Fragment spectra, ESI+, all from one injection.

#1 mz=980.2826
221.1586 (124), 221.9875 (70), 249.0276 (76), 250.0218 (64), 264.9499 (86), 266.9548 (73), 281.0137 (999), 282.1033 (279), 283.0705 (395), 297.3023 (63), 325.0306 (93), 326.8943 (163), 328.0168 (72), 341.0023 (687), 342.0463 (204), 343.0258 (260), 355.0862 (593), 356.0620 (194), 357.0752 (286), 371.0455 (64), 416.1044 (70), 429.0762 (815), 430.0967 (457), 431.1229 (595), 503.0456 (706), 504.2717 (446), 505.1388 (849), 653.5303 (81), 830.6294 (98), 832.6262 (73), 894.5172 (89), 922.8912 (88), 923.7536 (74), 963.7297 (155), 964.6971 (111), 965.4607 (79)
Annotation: Reads as siloxane background ion. A better scan would help confirm this. Elutes at 1495 s.

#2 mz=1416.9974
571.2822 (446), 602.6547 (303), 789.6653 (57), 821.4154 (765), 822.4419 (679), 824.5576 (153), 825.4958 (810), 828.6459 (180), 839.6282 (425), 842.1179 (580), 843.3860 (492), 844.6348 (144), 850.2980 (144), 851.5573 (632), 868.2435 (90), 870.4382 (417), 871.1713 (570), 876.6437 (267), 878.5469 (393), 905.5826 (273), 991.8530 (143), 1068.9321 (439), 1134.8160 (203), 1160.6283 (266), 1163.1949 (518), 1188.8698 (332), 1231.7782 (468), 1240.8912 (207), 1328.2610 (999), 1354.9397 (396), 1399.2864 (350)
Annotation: Tentative composition C77H144NO17P2+. Some main peaks are unassigned, so the spectrum may be mixed. Elutes at 1483 s.

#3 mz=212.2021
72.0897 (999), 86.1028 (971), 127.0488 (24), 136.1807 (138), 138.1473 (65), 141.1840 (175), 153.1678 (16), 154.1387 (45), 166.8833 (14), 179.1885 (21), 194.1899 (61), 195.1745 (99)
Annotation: Tentative composition C13H26NO+. A better scan would help confirm this. Some main peaks are unassigned, so the spectrum may be mixed. Elutes at 1493 s.

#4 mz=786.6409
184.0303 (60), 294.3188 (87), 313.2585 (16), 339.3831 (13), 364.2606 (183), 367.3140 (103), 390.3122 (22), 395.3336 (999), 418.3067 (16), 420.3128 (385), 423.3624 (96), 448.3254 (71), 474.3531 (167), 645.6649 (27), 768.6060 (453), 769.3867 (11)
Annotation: Ion formula C45H89NO7P+; adduct and structure open. A better scan would help confirm this. Elutes at 1496 s.
Assigned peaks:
768.6060 C45H85O7P+•
423.3624 C23H52O4P+
420.3128 C25H42NO4+
395.3336 C28H43O+

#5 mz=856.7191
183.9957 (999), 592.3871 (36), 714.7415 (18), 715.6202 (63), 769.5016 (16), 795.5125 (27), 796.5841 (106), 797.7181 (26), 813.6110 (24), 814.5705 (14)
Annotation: Tentative composition C50H99NO7P+. A better scan would help confirm this. Elutes at 1496 s.

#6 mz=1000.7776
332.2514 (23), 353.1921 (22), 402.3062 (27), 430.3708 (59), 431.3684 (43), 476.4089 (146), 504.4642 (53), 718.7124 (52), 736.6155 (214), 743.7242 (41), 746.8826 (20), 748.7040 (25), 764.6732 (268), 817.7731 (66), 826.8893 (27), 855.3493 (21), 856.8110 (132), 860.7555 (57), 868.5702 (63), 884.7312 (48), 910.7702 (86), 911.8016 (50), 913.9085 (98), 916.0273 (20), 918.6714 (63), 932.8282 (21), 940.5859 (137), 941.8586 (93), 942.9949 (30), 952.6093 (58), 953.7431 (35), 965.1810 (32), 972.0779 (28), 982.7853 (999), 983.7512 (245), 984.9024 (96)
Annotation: Tentative composition C60H107NO8P+. A better scan would help confirm this. Elutes at 1499 s.

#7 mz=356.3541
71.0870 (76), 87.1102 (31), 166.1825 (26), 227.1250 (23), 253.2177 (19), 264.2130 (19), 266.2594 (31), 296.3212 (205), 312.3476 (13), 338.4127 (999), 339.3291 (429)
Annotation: Ion formula C22H46NO2+; adduct and structure open. Some main peaks are unassigned, so the spectrum may be mixed. Elutes at 1498 s.

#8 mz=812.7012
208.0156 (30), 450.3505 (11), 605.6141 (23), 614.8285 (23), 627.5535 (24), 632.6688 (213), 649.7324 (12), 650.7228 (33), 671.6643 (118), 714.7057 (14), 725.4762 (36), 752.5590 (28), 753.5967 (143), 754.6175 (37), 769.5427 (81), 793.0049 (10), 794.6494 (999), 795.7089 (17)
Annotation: Tentative composition C48H94NO8+. Some main peaks are unassigned, so the spectrum may be mixed. Elutes at 1484 s.

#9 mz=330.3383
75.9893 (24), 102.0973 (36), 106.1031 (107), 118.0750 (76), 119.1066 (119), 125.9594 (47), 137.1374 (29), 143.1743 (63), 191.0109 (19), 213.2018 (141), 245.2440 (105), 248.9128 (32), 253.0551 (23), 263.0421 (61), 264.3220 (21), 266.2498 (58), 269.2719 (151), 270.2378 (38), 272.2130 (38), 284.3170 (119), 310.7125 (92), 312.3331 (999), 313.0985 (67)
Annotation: Tentative composition C20H44NO2+. Some main peaks are unassigned, so the spectrum may be mixed. Elutes at 1483 s.

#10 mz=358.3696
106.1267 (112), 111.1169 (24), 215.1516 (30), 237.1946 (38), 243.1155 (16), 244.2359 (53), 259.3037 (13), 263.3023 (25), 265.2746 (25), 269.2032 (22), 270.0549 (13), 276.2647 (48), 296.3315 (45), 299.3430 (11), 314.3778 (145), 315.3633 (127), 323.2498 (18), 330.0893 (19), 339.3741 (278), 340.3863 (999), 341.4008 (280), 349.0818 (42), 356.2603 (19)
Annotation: Tentative composition C22H48NO2+. Some main peaks are unassigned, so the spectrum may be mixed. Elutes at 1494 s.

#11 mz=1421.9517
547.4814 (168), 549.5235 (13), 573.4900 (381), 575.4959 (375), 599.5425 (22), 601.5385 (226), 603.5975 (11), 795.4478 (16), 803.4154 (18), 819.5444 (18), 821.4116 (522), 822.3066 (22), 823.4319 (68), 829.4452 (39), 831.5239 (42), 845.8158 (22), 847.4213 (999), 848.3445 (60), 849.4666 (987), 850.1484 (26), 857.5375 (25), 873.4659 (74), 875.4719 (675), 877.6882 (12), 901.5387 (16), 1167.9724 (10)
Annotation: Tentative composition C77H140NaO17P2+. Another ion of the same compound would help confirm this. Some main peaks are unassigned, so the spectrum may be mixed. Elutes at 1486 s.

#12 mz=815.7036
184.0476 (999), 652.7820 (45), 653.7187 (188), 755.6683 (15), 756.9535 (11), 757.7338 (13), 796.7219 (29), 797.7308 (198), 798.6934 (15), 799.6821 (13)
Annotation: Tentative composition C47H96N2O6P+. Elutes at 1490 s.

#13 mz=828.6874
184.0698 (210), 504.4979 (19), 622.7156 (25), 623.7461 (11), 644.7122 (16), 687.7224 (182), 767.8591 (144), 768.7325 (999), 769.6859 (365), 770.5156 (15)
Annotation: Tentative composition C48H95NO7P+. Some main peaks are unassigned, so the spectrum may be mixed. Elutes at 1497 s.

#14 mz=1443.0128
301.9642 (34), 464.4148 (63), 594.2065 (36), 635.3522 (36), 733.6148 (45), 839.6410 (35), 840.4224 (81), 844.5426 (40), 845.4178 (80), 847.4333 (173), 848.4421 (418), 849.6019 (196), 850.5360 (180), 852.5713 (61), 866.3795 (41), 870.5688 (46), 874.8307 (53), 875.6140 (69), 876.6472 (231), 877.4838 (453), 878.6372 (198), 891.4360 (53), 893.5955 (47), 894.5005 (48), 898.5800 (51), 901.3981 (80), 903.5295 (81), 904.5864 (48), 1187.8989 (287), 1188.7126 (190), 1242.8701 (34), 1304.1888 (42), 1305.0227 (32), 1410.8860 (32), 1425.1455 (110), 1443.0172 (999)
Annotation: Tentative composition C79H146NO17P2+. Some main peaks are unassigned, so the spectrum may be mixed. Elutes at 1488 s.

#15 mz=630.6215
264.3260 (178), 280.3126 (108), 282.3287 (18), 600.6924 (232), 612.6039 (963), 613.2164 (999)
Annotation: Reads as inorganic or metal-containing ion. Elutes at 1487 s.

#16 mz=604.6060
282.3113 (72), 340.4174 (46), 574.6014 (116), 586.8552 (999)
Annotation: Ion formula C40H78NO2+; adduct and structure open. A better scan would help confirm this. Some main peaks are unassigned, so the spectrum may be mixed. Elutes at 1480 s.

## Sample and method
Sample origin: Homo sapiens
Mass spectrometer: LTQ Orbitrap Velos
Sample: strain: HEK293T; time: 48 h; material: cells; treatment: viral protein S plasmid
Study: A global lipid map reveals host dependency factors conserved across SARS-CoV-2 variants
